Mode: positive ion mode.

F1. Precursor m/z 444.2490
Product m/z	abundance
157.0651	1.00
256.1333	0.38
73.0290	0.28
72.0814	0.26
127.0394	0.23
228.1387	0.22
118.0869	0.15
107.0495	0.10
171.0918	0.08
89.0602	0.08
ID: By mass alone: 157.0651 C11H9O+, 127.0394 C6H7O3+, 118.0869 C5H12NO2+, 107.0495 C7H7O+, 89.0602 C4H9O2+, 73.0290 C3H5O2+, 72.0814 C4H10N+. It comes off at 843 s.

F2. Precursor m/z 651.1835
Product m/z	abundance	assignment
205.0475	1.00	C6H14KO5+
189.0520	0.93
230.0564	0.26
107.0497	0.20	C7H7O+
426.1304	0.17	C18H27KO9+•
125.0602	0.15	C7H9O2+
386.2718	0.14
232.0722	0.14
440.1472	0.13
377.3349	0.12
ID: Tentative composition C32H36KO12+. This ion alone may not settle the call. It comes off at 844 s.

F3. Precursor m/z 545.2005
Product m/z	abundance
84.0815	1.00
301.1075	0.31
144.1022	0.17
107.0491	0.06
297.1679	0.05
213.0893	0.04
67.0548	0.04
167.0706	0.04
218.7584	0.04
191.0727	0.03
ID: By mass alone: 144.1022 C7H14NO2+, 107.0491 C7H7O+, 84.0815 C5H10N+. It comes off at 848 s.

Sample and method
Species: Cyrtopodium glutiniferum
Mass spectrometer: Q Exactive Plus
Preparation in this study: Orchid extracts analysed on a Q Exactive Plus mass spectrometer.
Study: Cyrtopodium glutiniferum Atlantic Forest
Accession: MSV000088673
